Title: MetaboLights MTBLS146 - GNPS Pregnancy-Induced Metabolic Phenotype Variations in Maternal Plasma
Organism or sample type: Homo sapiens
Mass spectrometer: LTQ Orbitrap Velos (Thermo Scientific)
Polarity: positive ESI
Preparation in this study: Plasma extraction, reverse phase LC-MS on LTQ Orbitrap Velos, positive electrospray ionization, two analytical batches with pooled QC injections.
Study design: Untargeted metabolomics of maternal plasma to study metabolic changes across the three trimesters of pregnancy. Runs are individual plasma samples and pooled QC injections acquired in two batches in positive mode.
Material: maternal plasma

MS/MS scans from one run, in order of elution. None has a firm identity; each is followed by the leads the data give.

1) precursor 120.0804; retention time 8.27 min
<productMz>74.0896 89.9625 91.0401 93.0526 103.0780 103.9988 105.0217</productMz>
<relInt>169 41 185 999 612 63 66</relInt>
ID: Tentative composition C8H10N+. A better scan would help confirm this. Some main peaks are unassigned, so the spectrum may be mixed.

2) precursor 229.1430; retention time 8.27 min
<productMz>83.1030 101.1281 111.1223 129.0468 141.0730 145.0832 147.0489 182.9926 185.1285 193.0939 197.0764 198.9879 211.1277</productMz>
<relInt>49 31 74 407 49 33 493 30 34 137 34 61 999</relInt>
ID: Composition C12H21O4+; not identified further. A better scan would help confirm this. Some main peaks are unassigned, so the spectrum may be mixed.

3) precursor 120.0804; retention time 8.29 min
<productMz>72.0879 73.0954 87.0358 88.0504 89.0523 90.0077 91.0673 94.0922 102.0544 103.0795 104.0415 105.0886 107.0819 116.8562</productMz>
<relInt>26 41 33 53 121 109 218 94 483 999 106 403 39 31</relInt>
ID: Tentative composition C8H10N+. A better scan would help confirm this. Some main peaks are unassigned, so the spectrum may be mixed.

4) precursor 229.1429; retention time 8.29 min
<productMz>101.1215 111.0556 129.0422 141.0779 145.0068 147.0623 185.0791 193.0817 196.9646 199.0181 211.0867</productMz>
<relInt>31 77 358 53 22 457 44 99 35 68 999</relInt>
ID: Composition C12H21O4+; not identified further. A better scan would help confirm this. Some main peaks are unassigned, so the spectrum may be mixed.

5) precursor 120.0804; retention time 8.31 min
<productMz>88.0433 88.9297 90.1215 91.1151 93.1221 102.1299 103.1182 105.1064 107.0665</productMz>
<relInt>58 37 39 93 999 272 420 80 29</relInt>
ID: Tentative composition C8H10N+. A better scan would help confirm this. Some main peaks are unassigned, so the spectrum may be mixed.

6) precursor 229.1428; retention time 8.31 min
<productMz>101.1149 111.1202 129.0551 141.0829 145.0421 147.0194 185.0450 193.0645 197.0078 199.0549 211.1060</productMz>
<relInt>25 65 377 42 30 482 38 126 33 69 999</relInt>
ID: Tentative composition C12H21O4+. A better scan would help confirm this. Some main peaks are unassigned, so the spectrum may be mixed.

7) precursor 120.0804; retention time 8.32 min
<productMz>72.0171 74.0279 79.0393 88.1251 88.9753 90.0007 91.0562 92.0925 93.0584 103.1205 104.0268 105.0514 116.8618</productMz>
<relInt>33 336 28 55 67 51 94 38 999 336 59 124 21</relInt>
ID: Tentative composition C8H10N+.

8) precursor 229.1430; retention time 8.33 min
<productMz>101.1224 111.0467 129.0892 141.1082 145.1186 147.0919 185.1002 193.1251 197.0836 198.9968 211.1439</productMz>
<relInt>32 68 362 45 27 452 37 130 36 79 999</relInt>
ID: Tentative composition C12H21O4+. A better scan would help confirm this. Some main peaks are unassigned, so the spectrum may be mixed.

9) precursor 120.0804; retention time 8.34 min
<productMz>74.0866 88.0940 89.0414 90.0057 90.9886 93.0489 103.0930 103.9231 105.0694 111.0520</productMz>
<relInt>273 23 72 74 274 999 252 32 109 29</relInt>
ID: Tentative composition C8H10N+. A better scan would help confirm this. Some main peaks are unassigned, so the spectrum may be mixed.

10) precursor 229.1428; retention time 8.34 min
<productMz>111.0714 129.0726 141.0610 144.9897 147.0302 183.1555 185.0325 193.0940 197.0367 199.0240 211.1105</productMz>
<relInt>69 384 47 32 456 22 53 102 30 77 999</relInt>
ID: Composition C12H21O4+; not identified further. A better scan would help confirm this. Some main peaks are unassigned, so the spectrum may be mixed.

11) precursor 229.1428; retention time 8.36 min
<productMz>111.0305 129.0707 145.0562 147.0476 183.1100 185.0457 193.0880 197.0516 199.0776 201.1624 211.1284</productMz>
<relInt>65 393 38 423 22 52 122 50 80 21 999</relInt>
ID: Tentative composition C12H21O4+. A better scan would help confirm this.

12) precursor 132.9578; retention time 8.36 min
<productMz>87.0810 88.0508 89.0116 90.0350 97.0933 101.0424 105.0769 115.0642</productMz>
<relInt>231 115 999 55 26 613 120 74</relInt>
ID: Likely inorganic or metal-containing ion. A better scan would help confirm this.

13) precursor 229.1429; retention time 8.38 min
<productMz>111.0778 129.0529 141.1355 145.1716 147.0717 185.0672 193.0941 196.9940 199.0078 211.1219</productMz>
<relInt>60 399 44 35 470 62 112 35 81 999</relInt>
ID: Tentative composition C12H21O4+. A better scan would help confirm this. Some main peaks are unassigned, so the spectrum may be mixed.

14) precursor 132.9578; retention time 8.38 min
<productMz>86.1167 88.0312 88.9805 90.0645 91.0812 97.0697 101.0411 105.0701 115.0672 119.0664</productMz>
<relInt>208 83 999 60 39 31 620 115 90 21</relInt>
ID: Likely inorganic or metal-containing ion. A better scan would help confirm this.

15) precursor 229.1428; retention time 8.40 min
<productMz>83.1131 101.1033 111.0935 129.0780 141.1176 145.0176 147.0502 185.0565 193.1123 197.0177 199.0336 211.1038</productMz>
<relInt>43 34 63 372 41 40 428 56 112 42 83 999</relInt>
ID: Composition C12H21O4+; not identified further. A better scan would help confirm this. Some main peaks are unassigned, so the spectrum may be mixed.
